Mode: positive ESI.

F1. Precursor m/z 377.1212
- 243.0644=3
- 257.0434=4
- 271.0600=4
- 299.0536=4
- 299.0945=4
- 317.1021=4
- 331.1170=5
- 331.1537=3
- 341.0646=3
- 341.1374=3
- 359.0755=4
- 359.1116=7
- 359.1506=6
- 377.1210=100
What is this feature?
Ion formula probably C17H22NaO8+. Eluted at 4.3 min.

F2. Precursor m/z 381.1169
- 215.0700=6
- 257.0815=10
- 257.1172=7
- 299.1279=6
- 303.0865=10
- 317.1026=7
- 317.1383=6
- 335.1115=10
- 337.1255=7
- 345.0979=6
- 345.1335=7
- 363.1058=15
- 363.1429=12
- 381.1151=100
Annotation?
Ion formula probably C16H22NaO9+. Eluted at 4.3 min.

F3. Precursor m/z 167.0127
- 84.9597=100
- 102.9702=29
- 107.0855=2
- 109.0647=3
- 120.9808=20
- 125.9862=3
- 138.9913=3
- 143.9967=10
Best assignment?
Likely inorganic or metal-containing ion. (p = 0.80). Eluted at 4.3 min.

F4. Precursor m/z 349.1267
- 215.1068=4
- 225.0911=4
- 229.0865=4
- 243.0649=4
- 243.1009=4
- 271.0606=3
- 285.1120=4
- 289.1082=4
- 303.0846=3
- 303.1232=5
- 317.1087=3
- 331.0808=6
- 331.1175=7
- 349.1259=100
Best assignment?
Ion formula probably C16H22NaO7+. This ion alone may not settle the call. Eluted at 4.3 min.

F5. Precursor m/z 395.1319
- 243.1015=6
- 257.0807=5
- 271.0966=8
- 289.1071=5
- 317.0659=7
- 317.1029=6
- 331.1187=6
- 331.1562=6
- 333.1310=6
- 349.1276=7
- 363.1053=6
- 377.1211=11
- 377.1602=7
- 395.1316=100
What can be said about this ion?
C19H23O9+; most likely C19H22O9 as [M+H]+. No structure assigned. A better scan would help confirm this. (p = 0.76). Eluted at 4.3 min.
Peaks:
395.1316: precursor
349.1276: C18H21O7+
331.1187: C18H19O6+
317.1029: C17H17O6+
317.0659: C16H13O7+
289.1071: C16H17O5+
271.0966: C16H15O4+
257.0807: C15H13O4+
243.1015: C15H15O3+

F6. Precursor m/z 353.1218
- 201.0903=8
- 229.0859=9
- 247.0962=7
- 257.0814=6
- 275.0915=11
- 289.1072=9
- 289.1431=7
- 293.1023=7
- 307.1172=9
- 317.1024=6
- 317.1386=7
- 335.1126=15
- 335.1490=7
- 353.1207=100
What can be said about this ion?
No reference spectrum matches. Candidate ion formulas, none certain: C17H21O8+ 0.79. Under C17H21O8+: fragment formulas: 335.1126 C17H19O7+, 317.1024 C17H17O6+, 307.1172 C16H19O6+, 293.1023 C15H17O6+, 289.1072 C16H17O5+, 275.0915 C15H15O5+, 257.0814 C15H13O4+, 247.0962 C14H15O4+, 229.0859 C14H13O3+, 201.0903 C13H13O2+. Neutral losses: CH2O2 to 307.1172. Eluted at 4.4 min.

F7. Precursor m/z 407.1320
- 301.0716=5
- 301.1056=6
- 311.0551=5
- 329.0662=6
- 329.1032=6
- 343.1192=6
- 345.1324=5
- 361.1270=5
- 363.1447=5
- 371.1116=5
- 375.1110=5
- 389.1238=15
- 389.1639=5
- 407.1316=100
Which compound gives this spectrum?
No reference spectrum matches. Formula: undetermined. Neutral losses: 2 H2O to 371.1116, CH2O2 to 361.1270. Eluted at 4.4 min.

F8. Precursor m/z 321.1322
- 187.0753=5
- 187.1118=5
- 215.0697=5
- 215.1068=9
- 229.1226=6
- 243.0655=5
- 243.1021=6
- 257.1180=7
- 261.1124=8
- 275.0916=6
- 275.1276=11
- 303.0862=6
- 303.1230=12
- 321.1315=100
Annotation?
C17H21O6+; most likely C17H20O6 as [M+H]+. No structure assigned. (p = 0.81). Eluted at 4.4 min.
Peaks:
321.1315: precursor
303.1230: C17H19O5+
275.1276: C16H19O4+
275.0916: C15H15O5+
261.1124: C15H17O4+
257.1180: C16H17O3+
243.1021: C15H15O3+
243.0655: C14H11O4+
229.1226: C15H17O2+
215.1068: C14H15O2+
215.0697: C13H11O3+
187.1118: C13H15O+
187.0753: C12H11O2+

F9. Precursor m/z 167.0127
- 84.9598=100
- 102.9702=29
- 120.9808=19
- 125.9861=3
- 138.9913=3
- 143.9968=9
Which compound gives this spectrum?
Likely inorganic or metal-containing ion. (p = 0.80). Eluted at 4.4 min.

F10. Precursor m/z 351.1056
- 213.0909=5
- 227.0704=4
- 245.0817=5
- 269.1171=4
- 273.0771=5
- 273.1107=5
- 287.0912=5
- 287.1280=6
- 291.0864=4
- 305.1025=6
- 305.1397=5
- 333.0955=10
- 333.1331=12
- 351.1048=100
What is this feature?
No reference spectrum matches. Formula: undetermined. Neutral losses: H2O to 333.0955. Eluted at 4.4 min.

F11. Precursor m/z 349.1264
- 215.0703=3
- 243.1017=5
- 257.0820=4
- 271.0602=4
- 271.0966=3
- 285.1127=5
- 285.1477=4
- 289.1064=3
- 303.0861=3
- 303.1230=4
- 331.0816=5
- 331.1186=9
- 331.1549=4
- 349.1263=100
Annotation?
Ion formula probably C16H22NaO7+. This ion alone may not settle the call. Eluted at 4.4 min.

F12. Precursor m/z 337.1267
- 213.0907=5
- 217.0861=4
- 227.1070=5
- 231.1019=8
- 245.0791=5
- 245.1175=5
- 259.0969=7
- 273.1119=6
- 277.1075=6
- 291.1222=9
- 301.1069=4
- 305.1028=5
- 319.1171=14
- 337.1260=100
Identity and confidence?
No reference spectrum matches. Formula: undetermined. Neutral losses: H2O to 319.1171, 2 H2O to 301.1069, CH2O2 to 291.1222, CH2O2 + H2O to 273.1119. Eluted at 4.5 min.

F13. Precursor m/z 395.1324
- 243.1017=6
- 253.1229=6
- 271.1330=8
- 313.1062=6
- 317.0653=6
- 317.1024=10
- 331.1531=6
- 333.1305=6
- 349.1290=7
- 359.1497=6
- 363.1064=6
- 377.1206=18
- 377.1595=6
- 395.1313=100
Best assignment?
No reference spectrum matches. Formula: undetermined. Neutral losses: CH4O to 363.1064. Eluted at 4.5 min.

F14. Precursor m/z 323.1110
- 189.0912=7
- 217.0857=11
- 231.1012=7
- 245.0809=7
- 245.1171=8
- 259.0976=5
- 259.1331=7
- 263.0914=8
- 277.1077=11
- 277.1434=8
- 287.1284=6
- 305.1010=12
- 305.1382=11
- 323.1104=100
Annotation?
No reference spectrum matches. Formula: undetermined. Neutral losses: H2O to 305.1010. Eluted at 4.5 min.

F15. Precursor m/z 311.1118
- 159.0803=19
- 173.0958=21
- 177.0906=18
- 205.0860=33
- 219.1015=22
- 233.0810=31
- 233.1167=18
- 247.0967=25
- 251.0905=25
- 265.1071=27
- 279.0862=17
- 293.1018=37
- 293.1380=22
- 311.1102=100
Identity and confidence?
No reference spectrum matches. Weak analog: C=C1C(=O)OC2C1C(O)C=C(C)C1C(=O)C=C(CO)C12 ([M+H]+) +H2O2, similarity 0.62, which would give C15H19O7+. Candidate ion formulas, none certain: C15H19O7+ 0.88. Under C15H19O7+: fragments: 293.1018 C15H17O6+, 279.0862 C14H15O6+, 265.1071 C14H17O5+, 251.0905 C13H15O5+, 247.0967 C14H15O4+, 233.1167 C14H17O3+, 233.0810 C13H13O4+, 219.1015 C13H15O3+, 205.0860 C12H13O3+, 177.0906 C11H13O2+, 173.0958 C12H13O+, 159.0803 C11H11O+. Neutral losses: H2O to 293.1018, CH2O2 to 265.1071, C2H4O2 to 251.0905, CH2O2 + H2O to 247.0967. Eluted at 4.5 min.

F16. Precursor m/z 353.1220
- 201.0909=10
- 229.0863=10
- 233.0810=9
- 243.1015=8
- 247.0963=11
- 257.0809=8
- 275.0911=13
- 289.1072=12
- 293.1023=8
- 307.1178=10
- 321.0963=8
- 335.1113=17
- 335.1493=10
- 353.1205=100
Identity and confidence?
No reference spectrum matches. Formula: undetermined. Neutral losses: H2O to 335.1113, CH4O to 321.0963, CH2O2 + H2O to 289.1072. Eluted at 4.5 min.

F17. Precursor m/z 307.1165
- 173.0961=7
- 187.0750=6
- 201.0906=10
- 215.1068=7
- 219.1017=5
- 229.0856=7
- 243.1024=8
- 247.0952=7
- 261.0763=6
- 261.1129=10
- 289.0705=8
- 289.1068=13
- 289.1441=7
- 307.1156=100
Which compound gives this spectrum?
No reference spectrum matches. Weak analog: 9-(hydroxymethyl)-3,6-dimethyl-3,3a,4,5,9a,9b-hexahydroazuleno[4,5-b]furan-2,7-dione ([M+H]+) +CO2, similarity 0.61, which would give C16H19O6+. Candidate ion formulas, none certain: C16H19O6+ 0.87. If right, neutral C16H18O6, [M+H]+. Under C16H19O6+: main product ions: 289.1068 C16H17O5+, 261.1129 C15H17O4+, 261.0763 C14H13O5+, 243.1024 C15H15O3+, 229.0856 C14H13O3+, 219.1017 C13H15O3+, 215.1068 C14H15O2+, 201.0906 C13H13O2+, 187.0750 C12H11O2+, 173.0961 C12H13O+. Neutral losses: H2O to 289.1068, C2H4O2 to 247.0952. Eluted at 4.5 min.

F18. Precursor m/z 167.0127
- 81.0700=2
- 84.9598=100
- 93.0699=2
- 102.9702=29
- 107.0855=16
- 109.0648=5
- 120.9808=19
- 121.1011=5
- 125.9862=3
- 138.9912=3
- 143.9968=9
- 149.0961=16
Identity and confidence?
Likely inorganic or metal-containing ion. (p = 0.80). Eluted at 4.5 min.

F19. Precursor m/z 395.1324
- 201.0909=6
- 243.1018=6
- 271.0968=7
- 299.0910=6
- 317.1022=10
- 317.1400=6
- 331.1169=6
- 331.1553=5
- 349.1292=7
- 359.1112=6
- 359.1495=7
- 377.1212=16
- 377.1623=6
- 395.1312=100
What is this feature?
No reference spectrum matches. Formula: undetermined. Neutral losses: H2O to 377.1212, 2 H2O to 359.1112, CH2O2 + H2O to 331.1169. Eluted at 4.6 min.

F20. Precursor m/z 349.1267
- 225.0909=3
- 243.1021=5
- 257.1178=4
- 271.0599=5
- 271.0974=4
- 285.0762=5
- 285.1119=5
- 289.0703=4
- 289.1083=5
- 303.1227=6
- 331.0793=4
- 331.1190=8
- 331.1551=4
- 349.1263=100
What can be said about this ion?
Ion formula probably C16H22NaO7+. This ion alone may not settle the call. Eluted at 4.6 min.

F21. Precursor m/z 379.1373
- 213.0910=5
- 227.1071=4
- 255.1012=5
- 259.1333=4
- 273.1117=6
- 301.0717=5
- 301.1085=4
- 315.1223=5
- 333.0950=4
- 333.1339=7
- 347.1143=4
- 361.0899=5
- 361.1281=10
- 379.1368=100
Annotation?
Ion formula probably C19H23O8+. A better scan would help confirm this. (p = 0.82). Eluted at 4.6 min.
Peaks:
379.1368: precursor
361.1281: C19H21O7+
333.1339: C18H21O6+
315.1223: C18H19O5+
301.0717: C16H13O6+
273.1117: C16H17O4+
259.1333: C16H19O3+
255.1012: C16H15O3+
227.1071: C15H15O2+
213.0910: C14H13O2+

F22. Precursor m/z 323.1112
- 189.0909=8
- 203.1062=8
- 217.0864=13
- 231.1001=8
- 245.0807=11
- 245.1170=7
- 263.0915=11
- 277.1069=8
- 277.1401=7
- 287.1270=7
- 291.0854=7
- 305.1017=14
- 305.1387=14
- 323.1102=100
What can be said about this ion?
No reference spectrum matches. Formula: undetermined. Neutral losses: H2O to 305.1017, CH4O to 291.0854, CH2O2 to 277.1069. Eluted at 4.6 min.

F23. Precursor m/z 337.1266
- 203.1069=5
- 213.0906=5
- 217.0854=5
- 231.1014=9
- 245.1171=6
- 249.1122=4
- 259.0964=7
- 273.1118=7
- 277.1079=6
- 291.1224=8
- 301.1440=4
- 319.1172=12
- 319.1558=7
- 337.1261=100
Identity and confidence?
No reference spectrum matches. Formula: undetermined. Neutral losses: H2O to 319.1172, CH2O2 to 291.1224, CH2O2 + H2O to 273.1118. Eluted at 4.6 min.

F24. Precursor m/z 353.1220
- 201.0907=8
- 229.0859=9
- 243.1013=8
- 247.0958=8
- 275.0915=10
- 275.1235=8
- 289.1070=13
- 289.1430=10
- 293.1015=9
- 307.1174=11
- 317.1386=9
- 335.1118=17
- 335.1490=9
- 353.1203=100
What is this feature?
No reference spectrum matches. Candidate ion formulas, none certain: C17H21O8+ 0.80. Under C17H21O8+: fragments: 335.1118 C17H19O7+, 307.1174 C16H19O6+, 293.1015 C15H17O6+, 289.1070 C16H17O5+, 275.0915 C15H15O5+, 247.0958 C14H15O4+, 243.1013 C15H15O3+, 229.0859 C14H13O3+, 201.0907 C13H13O2+. Neutral losses: H2O to 335.1118, CH2O2 to 307.1174, C2H4O2 to 293.1015, CH2O2 + H2O to 289.1070. Eluted at 4.6 min.

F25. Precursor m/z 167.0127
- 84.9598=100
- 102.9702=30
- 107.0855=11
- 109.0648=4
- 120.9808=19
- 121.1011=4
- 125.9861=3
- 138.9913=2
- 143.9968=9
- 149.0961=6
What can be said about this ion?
Likely inorganic or metal-containing ion. (p = 0.80). Eluted at 4.6 min.

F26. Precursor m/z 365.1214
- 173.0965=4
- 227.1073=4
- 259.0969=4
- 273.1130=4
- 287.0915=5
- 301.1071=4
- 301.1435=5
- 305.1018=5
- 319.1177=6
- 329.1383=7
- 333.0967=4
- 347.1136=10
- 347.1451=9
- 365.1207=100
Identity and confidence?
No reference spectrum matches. Formula: undetermined. Eluted at 4.7 min.

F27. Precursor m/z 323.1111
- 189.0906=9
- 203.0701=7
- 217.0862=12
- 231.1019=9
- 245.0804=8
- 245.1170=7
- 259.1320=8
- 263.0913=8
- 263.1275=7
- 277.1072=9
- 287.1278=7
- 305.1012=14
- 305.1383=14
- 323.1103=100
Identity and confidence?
Ion formula probably C14H20NaO7+. This ion alone may not settle the call. (p = 0.65). Eluted at 4.7 min.
Peaks:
323.1103: precursor
263.0913: C14H15O5+
245.0804: C14H13O4+
231.1019: C14H15O3+
217.0862: C13H13O3+
203.0701: C12H11O3+
189.0906: C12H13O2+

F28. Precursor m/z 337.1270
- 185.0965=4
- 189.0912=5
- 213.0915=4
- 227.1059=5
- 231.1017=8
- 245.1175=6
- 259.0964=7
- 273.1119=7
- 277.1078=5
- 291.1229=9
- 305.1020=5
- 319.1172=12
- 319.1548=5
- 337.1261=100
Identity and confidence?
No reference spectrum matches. Candidate ion formulas, none certain: C17H21O7+ 0.82. If right, neutral C17H20O7, [M+H]+. Under C17H21O7+: fragment formulas: 319.1172 C17H19O6+, 305.1020 C16H17O6+, 291.1229 C16H19O5+, 277.1078 C15H17O5+, 273.1119 C16H17O4+, 259.0964 C15H15O4+, 245.1175 C15H17O3+, 231.1017 C14H15O3+, 227.1059 C15H15O2+, 213.0915 C14H13O2+, 189.0912 C12H13O2+, 185.0965 C13H13O+. Neutral losses: H2O to 319.1172, CH4O to 305.1020, CH2O2 + H2O to 273.1119. Eluted at 4.7 min.

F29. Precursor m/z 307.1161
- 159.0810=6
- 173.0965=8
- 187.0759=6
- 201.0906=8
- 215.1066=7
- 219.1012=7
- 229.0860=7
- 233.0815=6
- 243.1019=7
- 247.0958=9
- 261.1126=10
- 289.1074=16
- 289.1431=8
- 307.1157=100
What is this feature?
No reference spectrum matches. Formula: undetermined. Neutral losses: C2H4O2 to 247.0958. Eluted at 4.7 min.

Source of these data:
Source given for the study: environmental samples
Acquired on: Q Exactive
Study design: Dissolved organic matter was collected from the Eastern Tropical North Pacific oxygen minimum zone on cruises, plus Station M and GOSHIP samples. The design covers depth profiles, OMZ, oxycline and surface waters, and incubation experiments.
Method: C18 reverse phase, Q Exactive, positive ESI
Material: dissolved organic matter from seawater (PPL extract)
Extract: solid phase extraction (PPL), methanol
Dataset: Lab ETNP 2017 and 2018
